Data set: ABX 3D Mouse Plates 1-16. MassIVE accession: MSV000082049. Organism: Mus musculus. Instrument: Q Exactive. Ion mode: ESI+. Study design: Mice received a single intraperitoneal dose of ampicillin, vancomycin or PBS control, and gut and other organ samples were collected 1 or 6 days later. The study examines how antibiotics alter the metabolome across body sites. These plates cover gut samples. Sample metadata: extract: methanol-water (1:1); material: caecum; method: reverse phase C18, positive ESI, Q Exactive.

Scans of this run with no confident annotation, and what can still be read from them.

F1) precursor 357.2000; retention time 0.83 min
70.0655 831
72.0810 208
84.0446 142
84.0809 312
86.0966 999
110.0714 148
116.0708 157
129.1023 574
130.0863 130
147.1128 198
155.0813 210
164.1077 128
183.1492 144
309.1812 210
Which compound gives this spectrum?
Fragments with one fitting formula: 164.1077 C10H14NO+, 155.0813 C7H11N2O2+, 147.1128 C6H15N2O2+, 130.0863 C6H12NO2+, 129.1023 C6H13N2O+, 116.0708 C5H10NO2+, 110.0714 C5H8N3+, 86.0966 C5H12N+, 84.0809 C5H10N+, 84.0446 C4H6NO+, 72.0810 C4H10N+, 70.0655 C4H8N+. Commonly read as 86.0966 (leucine or isoleucine immonium), 84.0809 (lysine or pipecolate immonium), 70.0655 (proline immonium), though other structures fit.

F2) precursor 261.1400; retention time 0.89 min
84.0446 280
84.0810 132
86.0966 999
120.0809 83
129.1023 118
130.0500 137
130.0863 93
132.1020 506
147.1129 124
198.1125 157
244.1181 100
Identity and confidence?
Fragments with one fitting formula: 147.1129 C6H15N2O2+, 132.1020 C6H14NO2+, 129.1023 C6H13N2O+, 86.0966 C5H12N+, 84.0810 C5H10N+, 84.0446 C4H6NO+. Commonly read as 86.0966 (leucine or isoleucine immonium), 84.0446 (glutamate or glutamine fragment), though other structures fit.

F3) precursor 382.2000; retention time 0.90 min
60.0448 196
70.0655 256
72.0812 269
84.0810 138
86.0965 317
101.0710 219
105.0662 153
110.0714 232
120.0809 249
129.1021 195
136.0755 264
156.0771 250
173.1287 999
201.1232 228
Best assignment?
Fragments with one fitting formula: 173.1287 C8H17N2O2+, 156.0771 C6H10N3O2+, 136.0755 C8H10NO+, 129.1021 C6H13N2O+, 120.0809 C8H10N+, 110.0714 C5H8N3+, 105.0662 C3H9N2O2+, 101.0710 C4H9N2O+, 86.0965 C5H12N+, 84.0810 C5H10N+, 72.0812 C4H10N+, 70.0655 C4H8N+, 60.0448 C2H6NO+. Commonly read as 136.0755 (tyrosine immonium), 120.0809 (phenylalanine immonium), 110.0714 (histidine immonium), though other structures fit.

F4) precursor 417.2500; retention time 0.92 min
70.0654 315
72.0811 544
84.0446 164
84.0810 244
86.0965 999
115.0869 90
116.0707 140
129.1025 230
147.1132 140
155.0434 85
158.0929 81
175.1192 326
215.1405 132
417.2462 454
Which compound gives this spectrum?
Tentative formulas, best first: C22H33N4O4+, score 0.23. Fragments with one fitting formula: 158.0929 C6H12N3O2+, 147.1132 C6H15N2O2+, 129.1025 C6H13N2O+, 116.0707 C5H10NO2+, 115.0869 C5H11N2O+, 86.0965 C5H12N+, 84.0810 C5H10N+, 84.0446 C4H6NO+, 72.0811 C4H10N+, 70.0654 C4H8N+. Commonly read as 86.0965 (leucine or isoleucine immonium), 84.0810 (lysine or pipecolate immonium), 84.0446 (glutamate or glutamine fragment), though other structures fit.

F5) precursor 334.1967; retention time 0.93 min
72.0810 164 C4H10N+
74.0603 381 C3H8NO+
84.0446 198 C4H6NO+
86.0965 529 C5H12N+
112.0756 170 C6H10NO+
130.0863 999 C6H12NO2+
136.0759 184 C8H10NO+
157.0975 325 C7H13N2O2+
159.0918 320 C10H11N2+
170.0602 172 C11H8NO+
175.1078 749 C7H15N2O3+
203.1028 636 C8H15N2O4+
233.1504 176 C10H21N2O4+
272.1604 259 C12H22N3O4+
Which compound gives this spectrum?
Tentatively Thr-Thr-Leu, CC(C)CC(NC(=O)C(NC(=O)C(N)C(C)O)C(C)O)C(=O)O or a related isomer (C14H27N3O6, [M+H]+). Likely class: Polypeptides. Confidence 0.51.
Candidates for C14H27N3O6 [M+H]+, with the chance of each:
  Thr-Thr-Leu, CC(C)CC(NC(=O)C(NC(=O)C(N)C(C)O)C(C)O)C(=O)O 15%
  Thr-Thr-Ile, CCC(C)C(NC(=O)C(NC(=O)C(N)C(C)O)C(C)O)C(=O)O 11%
  not listed 74%

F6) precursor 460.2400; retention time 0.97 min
70.0654 214 C4H8N+
72.0811 408 C4H10N+
84.0447 81 C4H6NO+
84.0810 276 C5H10N+
86.0966 999 C5H12N+
102.0550 80 C4H8NO2+
110.0714 63 C5H8N3+
118.0864 78 C5H12NO2+
129.1023 194 C6H13N2O+
130.0867 163 C6H12NO2+
147.1132 221 C6H15N2O2+
173.1291 280 C8H17N2O2+
186.1241 175 C8H16N3O2+
187.0715 151 C7H11N2O4+
Best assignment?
Ion C19H34N5O8+, likely [M+H]+ of C19H33N5O8; structure open. Confidence 0.81.

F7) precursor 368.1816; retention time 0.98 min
60.0448 215 C2H6NO+
70.0654 169 C4H8N+
72.0812 704 C4H10N+
74.0603 183 C3H8NO+
84.0445 164 C4H6NO+
84.0810 286 C5H10N+
86.0965 296 C5H12N+
110.0714 367 C5H8N3+
120.0811 297 C8H10N+
130.0863 205 C6H12NO2+
136.0759 257 C8H10NO+
159.1131 999 C7H15N2O2+
182.0818 197 C9H12NO3+
187.1079 231 C8H15N2O3+
Best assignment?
Tentatively Ser-Val-Tyr, CC(C)C(NC(=O)C(N)CO)C(=O)NC(Cc1ccc(O)cc1)C(=O)O or a related isomer (C17H25N3O6, [M+H]+). Confidence 0.52.
Candidates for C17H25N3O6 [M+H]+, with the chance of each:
  Ser-Val-Tyr, CC(C)C(NC(=O)C(N)CO)C(=O)NC(Cc1ccc(O)cc1)C(=O)O 28%
  Val-Ser-Tyr, CC(C)C(N)C(=O)NC(CO)C(=O)NC(Cc1ccc(O)cc1)C(=O)O 5%
  not listed 67%

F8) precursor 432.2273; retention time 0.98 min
70.0653 234 C4H8N+
72.0811 459 C4H10N+
74.0603 222 C3H8NO+
84.0445 212 C4H6NO+
84.0811 265 C5H10N+
86.0965 999 C5H12N+
110.0713 929 C5H8N3+
129.1021 174 C6H13N2O+
130.0863 141 C6H12NO2+
159.1131 197 C7H15N2O2+
223.1553 330 C11H19N4O+
230.0776 257 C8H12N3O5+
251.1509 375 C12H19N4O2+
301.1145 135
What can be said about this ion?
Ion formula probably C18H34N5O5S+. Another ion of the same compound would help confirm this. Confidence 0.56.

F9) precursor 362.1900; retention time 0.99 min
70.0653 487 C4H8N+
72.0811 260 C4H10N+
74.0602 366 C3H8NO+
84.0809 313 C5H10N+
86.0965 672 C5H12N+
101.0711 270 C4H9N2O+
120.0809 266 C8H10N+
129.1024 256 C6H13N2O+
132.1021 243 C6H14NO2+
140.0708 440 C7H10NO2+
147.1130 236 C6H15N2O2+
168.0658 315 C8H10NO3+
203.1025 999 C8H15N2O4+
231.0978 634 C9H15N2O5+
Which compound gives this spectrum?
Tentatively Thr-Glu-Ile, CCC(C)C(NC(=O)C(CCC(=O)O)NC(=O)C(N)C(C)O)C(=O)O or a related isomer (C15H27N3O7, [M+H]+). Likely class: Polypeptides. Confidence 0.51.
Candidates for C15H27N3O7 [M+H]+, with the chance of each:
  Thr-Glu-Leu, CC(C)CC(NC(=O)C(CCC(=O)O)NC(=O)C(N)C(C)O)C(=O)O 25%
  Thr-Glu-Ile, CCC(C)C(NC(=O)C(CCC(=O)O)NC(=O)C(N)C(C)O)C(=O)O 9%
  not listed 66%

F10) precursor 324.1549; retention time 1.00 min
70.0655 268 C4H8N+
72.0811 391 C4H10N+
74.0603 503 C3H8NO+
84.0446 177 C4H6NO+
84.0809 314 C5H10N+
86.0602 418 C4H8NO+
86.0965 634 C5H12N+
110.0713 302 C5H8N3+
113.0711 537 C5H9N2O+
120.0808 999 C8H10N+
129.1026 183 C6H13N2O+
131.0816 682 C5H11N2O2+
159.0766 456 C6H11N2O3+
166.0863 805 C9H12NO2+
Best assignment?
[M+H]+ of C15H21N3O5; probably Ala-Ser-Phe, CC(N)C(=O)NC(CO)C(=O)NC(Cc1ccccc1)C(=O)O or a near isomer. Likely class: Polypeptides. Confidence 0.74.
Candidates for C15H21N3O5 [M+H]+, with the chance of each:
  Ala-Ser-Phe, CC(N)C(=O)NC(CO)C(=O)NC(Cc1ccccc1)C(=O)O 74%
  not listed 26%

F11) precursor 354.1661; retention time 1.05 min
60.0448 300 C2H6NO+
70.0655 598 C4H8N+
72.0810 353 C4H10N+
84.0807 275 C5H10N+
86.0965 686 C5H12N+
98.0601 275 C5H8NO+
110.0713 372 C5H8N3+
116.0706 999 C5H10NO2+
120.0810 678 C8H10N+
129.1019 238 C6H13N2O+
143.0816 605 C6H11N2O2+
161.0923 519 C6H13N2O3+
166.0864 384 C9H12NO2+
189.0874 515 C7H13N2O4+
Identity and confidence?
[M+H]+ of C16H23N3O6; probably Ser-Thr-Phe, CC(O)C(NC(=O)C(N)CO)C(=O)NC(Cc1ccccc1)C(=O)O or a near isomer. Likely class: Polypeptides. Confidence 0.73.
Candidates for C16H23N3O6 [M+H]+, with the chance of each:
  Ser-Thr-Phe, CC(O)C(NC(=O)C(N)CO)C(=O)NC(Cc1ccccc1)C(=O)O 73%
  not listed 27%

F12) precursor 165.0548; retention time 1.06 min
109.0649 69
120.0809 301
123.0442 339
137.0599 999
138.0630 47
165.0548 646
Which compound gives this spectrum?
Mass differences fit CO to 137.0599, C2H2O to 123.0442. Fragments with one fitting formula: 123.0442 C7H7O2+, 109.0649 C7H9O+.

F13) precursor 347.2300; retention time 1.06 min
70.0657 247 C4H8N+
72.0810 208 C4H10N+
84.0810 725 C5H10N+
86.0967 529 C5H12N+
102.0549 213 C4H8NO2+
110.0712 147 C5H8N3+
129.1023 572 C6H13N2O+
130.0864 687 C6H12NO2+
136.0758 160 C8H10NO+
147.1129 999 C6H15N2O2+
173.0924 191 C7H13N2O3+
173.1286 481 C8H17N2O2+
199.0696 244
347.2306 302 precursor
Annotation?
Tentatively serylisoleucyllysine, CCC(C)C(NC(=O)C(N)CO)C(=O)NC(CCCCN)C(=O)O or a related isomer (C15H30N4O5, [M+H]+). Likely class: Polypeptides. Confidence 0.52.
Candidates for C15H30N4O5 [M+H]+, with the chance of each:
  isoleucylseryllysine, CCC(C)C(N)C(=O)NC(CO)C(=O)NC(CCCCN)C(=O)O 13%
  Leu-Ser-Lys, CC(C)CC(N)C(=O)NC(CO)C(=O)NC(CCCCN)C(=O)O 9%
  serylisoleucyllysine, CCC(C)C(NC(=O)C(N)CO)C(=O)NC(CCCCN)C(=O)O 6%
  serylleucyllysine, CC(C)CC(NC(=O)C(N)CO)C(=O)NC(CCCCN)C(=O)O 5%
  not listed 67%

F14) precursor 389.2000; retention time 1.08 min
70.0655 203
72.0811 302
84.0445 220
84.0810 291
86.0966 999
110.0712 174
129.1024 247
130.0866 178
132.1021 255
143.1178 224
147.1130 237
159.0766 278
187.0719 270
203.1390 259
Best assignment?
Fragments with one fitting formula: 159.0766 C6H11N2O3+, 147.1130 C6H15N2O2+, 143.1178 C7H15N2O+, 132.1021 C6H14NO2+, 130.0866 C6H12NO2+, 129.1024 C6H13N2O+, 110.0712 C5H8N3+, 86.0966 C5H12N+, 84.0810 C5H10N+, 84.0445 C4H6NO+, 72.0811 C4H10N+, 70.0655 C4H8N+. Commonly read as 110.0712 (histidine immonium), 86.0966 (leucine or isoleucine immonium), 84.0810 (lysine or pipecolate immonium), though other structures fit.

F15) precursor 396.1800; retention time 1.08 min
70.0655 109 C4H8N+
72.0811 493 C4H10N+
84.0807 118 C5H10N+
86.0966 305 C5H12N+
102.0550 101 C4H8NO2+
120.0809 999 C8H10N+
129.1022 94 C6H13N2O+
136.0759 227 C8H10NO+
169.0971 89 C8H13N2O2+
182.0820 97 C9H12NO3+
187.1079 167 C8H15N2O3+
215.1034 106 C9H15N2O4+
249.1235 314 C13H17N2O3+
277.1183 135 C14H17N2O4+
Best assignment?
Ion formula probably C15H30N3O7S+. Another ion of the same compound would help confirm this. Confidence 0.75.

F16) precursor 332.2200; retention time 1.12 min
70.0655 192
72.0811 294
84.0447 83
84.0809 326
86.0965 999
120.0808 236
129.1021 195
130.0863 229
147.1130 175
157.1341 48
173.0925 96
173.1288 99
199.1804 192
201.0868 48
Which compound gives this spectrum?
Fragments with one fitting formula: 173.1288 C8H17N2O2+, 173.0925 C7H13N2O3+, 147.1130 C6H15N2O2+, 130.0863 C6H12NO2+, 129.1021 C6H13N2O+, 120.0808 C8H10N+, 86.0965 C5H12N+, 84.0809 C5H10N+, 84.0447 C4H6NO+, 72.0811 C4H10N+, 70.0655 C4H8N+. Commonly read as 120.0808 (phenylalanine immonium), 86.0965 (leucine or isoleucine immonium), 84.0809 (lysine or pipecolate immonium), though other structures fit.

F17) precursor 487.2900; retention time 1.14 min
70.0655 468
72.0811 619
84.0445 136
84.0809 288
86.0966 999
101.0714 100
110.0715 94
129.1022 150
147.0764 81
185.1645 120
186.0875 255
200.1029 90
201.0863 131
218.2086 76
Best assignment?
Fragments with one fitting formula: 147.0764 C5H11N2O3+, 129.1022 C6H13N2O+, 110.0715 C5H8N3+, 101.0714 C4H9N2O+, 86.0966 C5H12N+, 84.0809 C5H10N+, 84.0445 C4H6NO+, 72.0811 C4H10N+, 70.0655 C4H8N+. Commonly read as 86.0966 (leucine or isoleucine immonium), 84.0809 (lysine or pipecolate immonium), 70.0655 (proline immonium), though other structures fit.

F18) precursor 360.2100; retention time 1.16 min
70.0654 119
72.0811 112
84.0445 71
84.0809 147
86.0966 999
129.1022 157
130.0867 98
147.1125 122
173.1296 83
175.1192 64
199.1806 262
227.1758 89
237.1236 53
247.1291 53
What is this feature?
Tentative formulas, best first: C20H30N3OS+, score 0.12. Fragments with one fitting formula: 147.1125 C6H15N2O2+, 130.0867 C6H12NO2+, 129.1022 C6H13N2O+, 86.0966 C5H12N+, 84.0809 C5H10N+, 84.0445 C4H6NO+, 72.0811 C4H10N+, 70.0654 C4H8N+. Commonly read as 86.0966 (leucine or isoleucine immonium), though other structures fit.

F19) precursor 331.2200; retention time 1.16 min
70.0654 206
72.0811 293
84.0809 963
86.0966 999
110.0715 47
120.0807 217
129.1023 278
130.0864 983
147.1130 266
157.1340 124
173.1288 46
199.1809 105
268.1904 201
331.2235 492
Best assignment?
Fragments with one fitting formula: 147.1130 C6H15N2O2+, 130.0864 C6H12NO2+, 129.1023 C6H13N2O+, 120.0807 C8H10N+, 86.0966 C5H12N+, 84.0809 C5H10N+, 72.0811 C4H10N+, 70.0654 C4H8N+. Commonly read as 120.0807 (phenylalanine immonium), 86.0966 (leucine or isoleucine immonium), 84.0809 (lysine or pipecolate immonium), though other structures fit.

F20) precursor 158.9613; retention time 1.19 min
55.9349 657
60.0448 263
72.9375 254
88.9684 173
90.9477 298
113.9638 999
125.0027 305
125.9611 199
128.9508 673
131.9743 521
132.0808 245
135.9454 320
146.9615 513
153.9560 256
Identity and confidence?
Reads as inorganic or metal-containing ion. Confidence 0.80.

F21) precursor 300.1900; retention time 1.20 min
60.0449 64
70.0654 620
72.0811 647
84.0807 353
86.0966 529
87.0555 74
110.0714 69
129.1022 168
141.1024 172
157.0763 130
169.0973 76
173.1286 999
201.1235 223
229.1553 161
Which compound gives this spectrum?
Fragments with one fitting formula: 173.1286 C8H17N2O2+, 169.0973 C8H13N2O2+, 141.1024 C7H13N2O+, 129.1022 C6H13N2O+, 110.0714 C5H8N3+, 87.0555 C3H7N2O+, 86.0966 C5H12N+, 84.0807 C5H10N+, 72.0811 C4H10N+, 70.0654 C4H8N+, 60.0449 C2H6NO+. Commonly read as 86.0966 (leucine or isoleucine immonium), 84.0807 (lysine or pipecolate immonium), 70.0654 (proline immonium), though other structures fit.

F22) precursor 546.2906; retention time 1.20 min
70.0653 105 C4H8N+
72.0811 400 C4H10N+
84.0810 83 C5H10N+
86.0965 392 C5H12N+
87.0557 104 C3H7N2O+
110.0712 104 C5H8N3+
130.0865 77 C6H12NO2+
184.0723 297 C7H10N3O3+
195.0410 124
201.0982 103 C7H13N4O3+
212.0668 397 C8H10N3O4+
229.0937 999 C8H13N4O4+
328.1617 619
342.1450 75
What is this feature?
Ion C22H40N7O9+, likely [M+H]+ of C22H39N7O9; structure open. Confidence 0.76.

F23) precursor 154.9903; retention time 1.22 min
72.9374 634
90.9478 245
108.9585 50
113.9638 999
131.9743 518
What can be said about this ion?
Reads as inorganic or metal-containing ion. Confidence 0.80.

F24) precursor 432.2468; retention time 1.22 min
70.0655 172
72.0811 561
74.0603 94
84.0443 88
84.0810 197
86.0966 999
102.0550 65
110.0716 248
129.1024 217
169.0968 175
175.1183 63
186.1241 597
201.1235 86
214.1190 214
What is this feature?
Tentative formulas, best first: C21H35N3NaO5+, score 0.12. Fragments with one fitting formula: 129.1024 C6H13N2O+, 110.0716 C5H8N3+, 102.0550 C4H8NO2+, 86.0966 C5H12N+, 84.0810 C5H10N+, 84.0443 C4H6NO+, 74.0603 C3H8NO+, 72.0811 C4H10N+, 70.0655 C4H8N+. Commonly read as 110.0716 (histidine immonium), 86.0966 (leucine or isoleucine immonium), 84.0810 (lysine or pipecolate immonium), though other structures fit.

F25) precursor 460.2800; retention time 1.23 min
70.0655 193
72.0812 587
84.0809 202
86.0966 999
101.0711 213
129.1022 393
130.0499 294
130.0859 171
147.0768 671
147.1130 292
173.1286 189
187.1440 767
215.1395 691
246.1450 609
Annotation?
Ion formula probably C21H44NNaO6P+. The call may need more than this one scan.

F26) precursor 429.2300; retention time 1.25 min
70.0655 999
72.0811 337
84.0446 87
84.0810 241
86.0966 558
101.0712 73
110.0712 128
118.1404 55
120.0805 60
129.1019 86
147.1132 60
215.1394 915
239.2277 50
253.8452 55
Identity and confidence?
Tentative formulas, best first: C24H34N2O3P+, score 0.15. Fragments with one fitting formula: 147.1132 C6H15N2O2+, 120.0805 C8H10N+, 110.0712 C5H8N3+, 101.0712 C4H9N2O+, 86.0966 C5H12N+, 84.0810 C5H10N+, 84.0446 C4H6NO+, 72.0811 C4H10N+, 70.0655 C4H8N+. Commonly read as 86.0966 (leucine or isoleucine immonium), 84.0810 (lysine or pipecolate immonium), 70.0655 (proline immonium), though other structures fit.

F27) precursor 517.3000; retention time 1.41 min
50.9126 51
70.0655 87 C4H8N+
72.0812 156 C4H10N+
84.0445 116 C4H6NO+
84.0807 74 C5H10N+
86.0966 999 C5H12N+
103.1305 60
129.1024 97 C6H13N2O+
147.0759 153 C5H11N2O3+
254.1509 320 C12H20N3O3+
393.9306 68
438.4914 76
446.2322 63
466.9345 68
What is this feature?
Ion formula probably C22H41N6O8+. Likely class: Carboxylic acids and derivatives. Confidence 0.73.

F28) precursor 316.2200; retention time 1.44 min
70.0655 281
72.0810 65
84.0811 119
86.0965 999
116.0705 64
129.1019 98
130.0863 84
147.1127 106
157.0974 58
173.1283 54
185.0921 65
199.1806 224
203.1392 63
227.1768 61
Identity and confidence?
Fragments with one fitting formula: 147.1127 C6H15N2O2+, 116.0705 C5H10NO2+, 86.0965 C5H12N+, 84.0811 C5H10N+, 72.0810 C4H10N+, 70.0655 C4H8N+. Commonly read as 86.0965 (leucine or isoleucine immonium), 70.0655 (proline immonium), though other structures fit.

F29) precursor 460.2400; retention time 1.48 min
70.0655 129 C4H8N+
72.0811 330 C4H10N+
84.0812 132 C5H10N+
86.0965 999 C5H12N+
101.0712 275 C4H9N2O+
102.0552 311 C4H8NO2+
129.0658 348 C5H9N2O2+
129.1024 249 C6H13N2O+
132.1020 128 C6H14NO2+
147.0768 241 C5H11N2O3+
147.1132 240 C6H15N2O2+
173.0923 121 C7H13N2O3+
187.1434 123
258.1098 103 C12H18O6+•
Best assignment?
Ion C19H34N5O8+, likely [M+H]+ of C19H33N5O8; structure open. Confidence 0.82.
